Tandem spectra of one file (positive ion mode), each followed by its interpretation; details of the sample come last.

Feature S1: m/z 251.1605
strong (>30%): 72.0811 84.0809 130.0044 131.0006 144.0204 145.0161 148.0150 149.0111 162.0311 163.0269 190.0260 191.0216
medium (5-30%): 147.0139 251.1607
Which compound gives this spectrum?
Composition C10H23N2O5+; not identified further. This scan alone may not settle the call. Much of the strong signal is not assigned to this ion. Elutes at 14 s.

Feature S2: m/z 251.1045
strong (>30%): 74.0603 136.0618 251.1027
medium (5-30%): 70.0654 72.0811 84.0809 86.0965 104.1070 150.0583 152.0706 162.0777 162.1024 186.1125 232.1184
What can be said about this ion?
Small ions: 162.1024 C9H12N3+, 152.0706 C8H10NO2+, 104.1070 C5H14NO+, 86.0965 C5H12N+, 84.0809 C5H10N+, 74.0603 C3H8NO+, 72.0811 C4H10N+, 70.0654 C4H8N+. Often a marker: 86.0965 (leucine or isoleucine immonium), 84.0809 (lysine or pipecolate immonium), 70.0654 (proline immonium); isomers are possible. Elutes at 26 s.

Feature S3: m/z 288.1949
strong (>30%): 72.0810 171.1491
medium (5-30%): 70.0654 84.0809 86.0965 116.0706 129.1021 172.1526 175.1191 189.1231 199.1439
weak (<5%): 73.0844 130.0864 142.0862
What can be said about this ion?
Small ions: 116.0706 C5H10NO2+, 86.0965 C5H12N+, 84.0809 C5H10N+, 72.0810 C4H10N+, 70.0654 C4H8N+. Often a marker: 70.0654 (proline immonium); isomers are possible. Elutes at 28 s.

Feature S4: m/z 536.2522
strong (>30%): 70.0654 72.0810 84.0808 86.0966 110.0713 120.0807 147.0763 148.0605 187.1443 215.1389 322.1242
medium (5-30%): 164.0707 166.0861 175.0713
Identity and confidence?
Small ions: 147.0763 C5H11N2O3+, 120.0807 C8H10N+, 86.0966 C5H12N+, 84.0808 C5H10N+, 72.0810 C4H10N+, 70.0654 C4H8N+. Often a marker: 120.0807 (phenylalanine immonium), 86.0966 (leucine or isoleucine immonium), 84.0808 (lysine or pipecolate immonium); isomers are possible. Elutes at 29 s.

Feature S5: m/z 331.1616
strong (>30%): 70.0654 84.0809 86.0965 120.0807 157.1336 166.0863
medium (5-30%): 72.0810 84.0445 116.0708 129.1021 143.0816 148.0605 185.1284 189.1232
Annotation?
The ion at 166.0863 would be the monomer if this is a proton-bound dimer. Small ions: 157.1336 C8H17N2O+, 143.0816 C6H11N2O2+, 120.0807 C8H10N+, 116.0708 C5H10NO2+, 86.0965 C5H12N+, 84.0809 C5H10N+, 84.0445 C4H6NO+, 72.0810 C4H10N+, 70.0654 C4H8N+. Often a marker: 120.0807 (phenylalanine immonium), 86.0965 (leucine or isoleucine immonium), 84.0809 (lysine or pipecolate immonium); isomers are possible. Formula candidates: C13H23N4O6+ 0.13. Elutes at 32 s.

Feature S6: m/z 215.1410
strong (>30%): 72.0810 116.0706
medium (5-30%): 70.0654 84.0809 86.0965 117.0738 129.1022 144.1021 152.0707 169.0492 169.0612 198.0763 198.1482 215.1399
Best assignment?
Small ions: 144.1021 C7H14NO2+, 86.0965 C5H12N+, 84.0809 C5H10N+, 72.0810 C4H10N+, 70.0654 C4H8N+. Often a marker: 86.0965 (leucine or isoleucine immonium), 84.0809 (lysine or pipecolate immonium), 70.0654 (proline immonium); isomers are possible. Elutes at 35 s.

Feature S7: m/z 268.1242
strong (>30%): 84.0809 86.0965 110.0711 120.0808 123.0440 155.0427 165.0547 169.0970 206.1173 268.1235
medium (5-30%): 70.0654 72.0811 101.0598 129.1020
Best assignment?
Small ions: 110.0711 C5H8N3+. Often a marker: 110.0711 (histidine immonium); isomers are possible. Elutes at 37 s.

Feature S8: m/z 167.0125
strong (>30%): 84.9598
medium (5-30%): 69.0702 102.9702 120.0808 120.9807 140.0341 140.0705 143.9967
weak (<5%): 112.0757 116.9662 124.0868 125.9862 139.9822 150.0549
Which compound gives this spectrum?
Probably not a sample metabolite as such: calcium adduct ion, CaC5H7N2O2+. Elutes at 45 s.

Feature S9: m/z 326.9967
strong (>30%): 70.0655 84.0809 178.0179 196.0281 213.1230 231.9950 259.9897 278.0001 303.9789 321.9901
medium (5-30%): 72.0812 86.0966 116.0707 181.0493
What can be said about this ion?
Small ions: 116.0707 C5H10NO2+, 86.0966 C5H12N+, 84.0809 C5H10N+, 72.0812 C4H10N+, 70.0655 C4H8N+. Often a marker: 86.0966 (leucine or isoleucine immonium), 84.0809 (lysine or pipecolate immonium), 70.0655 (proline immonium); isomers are possible. Elutes at 59 s.

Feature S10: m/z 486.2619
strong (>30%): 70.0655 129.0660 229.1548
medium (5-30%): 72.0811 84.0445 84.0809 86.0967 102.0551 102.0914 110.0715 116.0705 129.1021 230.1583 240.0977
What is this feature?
Small ions: 129.0660 C5H9N2O2+, 116.0705 C5H10NO2+, 102.0914 C5H12NO+, 102.0551 C4H8NO2+, 86.0967 C5H12N+, 84.0809 C5H10N+, 84.0445 C4H6NO+, 72.0811 C4H10N+, 70.0655 C4H8N+. Often a marker: 86.0967 (leucine or isoleucine immonium), 84.0809 (lysine or pipecolate immonium), 84.0445 (glutamate or glutamine fragment); isomers are possible. Formula candidates: C23H40N3O6S+ 0.25. Elutes at 90 s.

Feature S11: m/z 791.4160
strong (>30%): 86.0966 [C5H12N+] 126.0549 [C6H8NO2+] 199.1803 [C11H23N2O+]
medium (5-30%): 74.0603 [C3H8NO+] 138.0549 [C7H8NO2+] 142.1225 [C8H16NO+] 168.0653 [C8H10NO3+] 173.0919 [C7H13N2O3+] 204.0863 [C8H14NO5+] 207.0649 [C11H11O4+] 273.1205 344.1589 401.9568 504.4643 [C30H58N5O+]
Best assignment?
Likely formula C33H58N8O14 ([M+H]+, ion C33H59N8O14+). Elutes at 102 s.

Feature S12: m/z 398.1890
strong (>30%): 70.0654 [C4H8N+] 84.0809 [C5H10N+] 86.0965 [C5H12N+] 352.1866 [C17H26N3O5+ (loss of CH2O2)] 398.1913 [C18H28N3O7+ (precursor)]
medium (5-30%): 72.0810 [C4H10N+] 84.0446 [C4H6NO+] 110.0713 [C5H8N3+] 116.0707 [C5H10NO2+] 120.0805 [C8H10N+] 129.1020 [C6H13N2O+] 316.1656 [C17H22N3O3+ (loss of CH6O4)] 334.1751 [C17H24N3O4+ (loss of CH2O2 + H2O)] 353.1891
Best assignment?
Tentative composition C18H28N3O7+. Elutes at 110 s.

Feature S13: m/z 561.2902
strong (>30%): 70.0654 [C4H8N+] 72.0810 [C4H10N+] 84.0445 [C4H6NO+] 84.0809 [C5H10N+] 86.0965 [C5H12N+] 295.1031
medium (5-30%): 102.0549 [C4H8NO2+] 116.0705 [C5H10NO2+] 129.1023 [C6H13N2O+] 148.0603 [C5H10NO4+] 159.1129 [C7H15N2O2+] 169.0606 [C7H9N2O3+] 187.1080 [C8H15N2O3+] 313.1142
What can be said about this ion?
Likely formula C23H40N6O10 ([M+H]+, ion C23H41N6O10+). This scan alone may not settle the call. Elutes at 116 s.

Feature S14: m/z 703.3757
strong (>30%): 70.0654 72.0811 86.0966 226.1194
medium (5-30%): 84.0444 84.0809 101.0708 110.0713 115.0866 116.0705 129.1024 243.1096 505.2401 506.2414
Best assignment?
Small ions: 129.1024 C6H13N2O+, 116.0705 C5H10NO2+, 115.0866 C5H11N2O+, 110.0713 C5H8N3+, 101.0708 C4H9N2O+, 86.0966 C5H12N+, 84.0809 C5H10N+, 84.0444 C4H6NO+, 72.0811 C4H10N+, 70.0654 C4H8N+. Often a marker: 86.0966 (leucine or isoleucine immonium), 84.0809 (lysine or pipecolate immonium), 84.0444 (glutamate or glutamine fragment); isomers are possible. Elutes at 132 s.

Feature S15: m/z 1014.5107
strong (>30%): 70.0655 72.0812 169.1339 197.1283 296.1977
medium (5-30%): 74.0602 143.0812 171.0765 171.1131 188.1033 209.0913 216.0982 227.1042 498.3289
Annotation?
Small ions: 171.0765 C7H11N2O3+, 169.1339 C9H17N2O+, 143.0812 C6H11N2O2+, 74.0602 C3H8NO+, 72.0812 C4H10N+, 70.0655 C4H8N+. Often a marker: 70.0655 (proline immonium); isomers are possible. Elutes at 155 s.

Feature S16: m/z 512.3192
strong (>30%): 70.0655 [C4H8N+] 72.0811 [C4H10N+] 84.0810 [C5H10N+] 86.0966 [C5H12N+] 120.0806 [C8H10N+] 225.1717 512.3200 [C27H46NO8+ (precursor)]
medium (5-30%): 110.0714 112.0870 116.0705 [C5H10NO2+] 129.1023 136.0756 [C8H10NO+] 157.1090 484.3243 [C26H46NO7+ (loss of CO)]
What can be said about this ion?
Likely formula C27H45NO8 ([M+H]+, ion C27H46NO8+). This scan alone may not settle the call. Elutes at 156 s.
Candidates for C27H45NO8 [M+H]+, with the chance of each: CC1OC(OC2CCC3(C)C(CCC4C3CCC3(C)C(CC[N+](=O)[O-])CCC43O)C2)C(O)C(O)C1O (0.27); CC1OC(OC2CCC3(C)C(CCC4C3CCC3(C)C(C(C)[N+](=O)[O-])CCC43O)C2)C(O)C(O)C1O (0.11); none of these (0.62)

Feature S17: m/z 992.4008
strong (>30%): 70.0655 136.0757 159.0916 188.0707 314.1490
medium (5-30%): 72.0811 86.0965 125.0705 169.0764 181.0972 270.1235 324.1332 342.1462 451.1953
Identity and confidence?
Small ions: 159.0916 C10H11N2+, 136.0757 C8H10NO+, 86.0965 C5H12N+, 72.0811 C4H10N+, 70.0655 C4H8N+. Often a marker: 159.0916 (tryptophan immonium), 136.0757 (tyrosine immonium), 86.0965 (leucine or isoleucine immonium); isomers are possible. Elutes at 189 s.

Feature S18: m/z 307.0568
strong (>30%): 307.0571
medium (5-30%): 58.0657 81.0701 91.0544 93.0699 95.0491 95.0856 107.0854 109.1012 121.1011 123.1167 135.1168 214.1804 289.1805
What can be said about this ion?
Small ions: 123.1167 C9H15+, 121.1011 C9H13+, 109.1012 C8H13+, 107.0854 C8H11+, 95.0856 C7H11+, 93.0699 C7H9+, 91.0544 C7H7+, 81.0701 C6H9+, 58.0657 C3H8N+. Often a marker: 91.0544 (benzyl or tropylium); isomers are possible. Formula candidates: C14H15N2O2S2+ 0.41. Elutes at 191 s.

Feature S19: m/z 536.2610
strong (>30%): 148.0039
medium (5-30%): 86.0965 [C5H12N+] 120.0807 [C8H10N+] 411.2500 [C24H36NaO4+] 412.2550 518.2556 [C26H41NNaO6S+ (loss of H2O)] 519.2546 536.2640 [C26H43NNaO7S+ (precursor)]
weak (<5%): 70.0654 72.0814 84.0810 [C5H10N+] 137.0597 393.2406 500.2434
What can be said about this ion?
Tentatively CC(CCC(=O)NCCS(=O)(=O)O)C1CCC2C3C(O)CC4CC(O)CCC4(C)C3CC(=O)C12C or a related isomer (C26H43NO7S, [M+Na]+). Class: Steroids and steroid derivatives. Elutes at 197 s.

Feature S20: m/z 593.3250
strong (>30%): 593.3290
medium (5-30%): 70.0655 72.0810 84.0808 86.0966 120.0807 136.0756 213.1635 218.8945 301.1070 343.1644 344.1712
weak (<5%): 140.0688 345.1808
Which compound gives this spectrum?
Small ions: 120.0807 C8H10N+, 86.0966 C5H12N+, 84.0808 C5H10N+, 72.0810 C4H10N+, 70.0655 C4H8N+. Often a marker: 120.0807 (phenylalanine immonium), 86.0966 (leucine or isoleucine immonium), 84.0808 (lysine or pipecolate immonium); isomers are possible. Formula candidates: C31H49N2O7S+ 0.08. Elutes at 212 s.

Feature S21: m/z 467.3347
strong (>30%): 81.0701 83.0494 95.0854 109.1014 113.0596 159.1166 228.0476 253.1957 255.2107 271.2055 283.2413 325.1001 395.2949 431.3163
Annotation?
Small ions: 159.1166 C12H15+, 109.1014 C8H13+, 95.0854 C7H11+, 83.0494 C5H7O+, 81.0701 C6H9+. Elutes at 222 s.

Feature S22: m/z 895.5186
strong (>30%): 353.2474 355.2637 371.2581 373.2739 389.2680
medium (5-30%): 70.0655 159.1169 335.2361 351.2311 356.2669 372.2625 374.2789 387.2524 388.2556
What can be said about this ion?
Small ions: 159.1169 C12H15+, 70.0655 C4H8N+. Elutes at 225 s.

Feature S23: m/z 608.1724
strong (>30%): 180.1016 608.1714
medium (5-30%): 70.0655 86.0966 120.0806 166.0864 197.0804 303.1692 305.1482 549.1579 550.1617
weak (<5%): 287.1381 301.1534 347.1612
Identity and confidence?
Small ions: 120.0806 C8H10N+, 86.0966 C5H12N+, 70.0655 C4H8N+. Often a marker: 86.0966 (leucine or isoleucine immonium); isomers are possible. Elutes at 225 s.

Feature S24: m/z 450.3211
strong (>30%): 355.2641 [C24H35O2+ (loss of C2H9NO3)] 373.2738 [C24H37O3+ (loss of C2H7NO2)] 450.3228 [C26H44NO5+ (precursor)]
medium (5-30%): 69.0704 [C5H9+] 81.0701 [C6H9+] 93.0699 [C7H9+] 95.0856 [C7H11+] 119.0854 [C9H11+] 121.1014 [C9H13+] 133.1011 [C10H13+] 137.0456 213.1638 [C16H21+] 356.2668 387.2534 [C24H35O4+ (loss of C2H9NO)]
Annotation?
Tentative composition C26H44NO5+. Elutes at 226 s.

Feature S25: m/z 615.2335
strong (>30%): 145.0284 [C9H5O2+] 177.0547 [C10H9O3+]
medium (5-30%): 178.0581 439.1865 [C24H27N2O6+]
weak (<5%): 70.0655 72.0810 117.0336 140.0683 146.0317 201.0542 256.0601 323.0901 422.1596 440.1905
What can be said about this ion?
Tentative composition C34H35N2O9+. Elutes at 229 s.

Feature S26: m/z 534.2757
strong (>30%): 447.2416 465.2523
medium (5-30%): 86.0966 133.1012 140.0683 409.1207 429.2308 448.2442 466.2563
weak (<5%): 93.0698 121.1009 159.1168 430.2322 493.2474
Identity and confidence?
Small ions: 133.1012 C10H13+, 86.0966 C5H12N+. Elutes at 237 s.

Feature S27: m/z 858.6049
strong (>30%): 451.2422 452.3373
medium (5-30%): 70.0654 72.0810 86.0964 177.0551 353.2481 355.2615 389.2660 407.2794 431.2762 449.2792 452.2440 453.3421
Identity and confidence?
Small ions: 86.0964 C5H12N+, 72.0810 C4H10N+, 70.0654 C4H8N+. Elutes at 242 s.

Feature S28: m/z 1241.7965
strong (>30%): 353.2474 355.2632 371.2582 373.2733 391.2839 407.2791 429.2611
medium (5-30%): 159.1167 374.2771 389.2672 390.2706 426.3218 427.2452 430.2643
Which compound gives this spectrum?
Small ions: 159.1167 C12H15+. Elutes at 242 s.

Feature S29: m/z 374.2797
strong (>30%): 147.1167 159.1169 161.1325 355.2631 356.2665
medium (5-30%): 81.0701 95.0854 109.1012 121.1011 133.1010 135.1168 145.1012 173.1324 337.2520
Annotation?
Small ions: 173.1324 C13H17+, 161.1325 C12H17+, 159.1169 C12H15+, 147.1167 C11H15+, 145.1012 C11H13+, 135.1168 C10H15+, 133.1010 C10H13+, 121.1011 C9H13+, 109.1012 C8H13+, 95.0854 C7H11+, 81.0701 C6H9+. Elutes at 250 s.

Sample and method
Source: Mus musculus
Acquired on: Q Exactive
Preparation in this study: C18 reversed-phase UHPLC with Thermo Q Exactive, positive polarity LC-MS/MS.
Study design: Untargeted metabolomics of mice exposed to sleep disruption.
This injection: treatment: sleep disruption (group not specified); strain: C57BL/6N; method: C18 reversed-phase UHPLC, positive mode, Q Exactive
Data set: ONR MouseStudy
Keywords: Sleep disruption
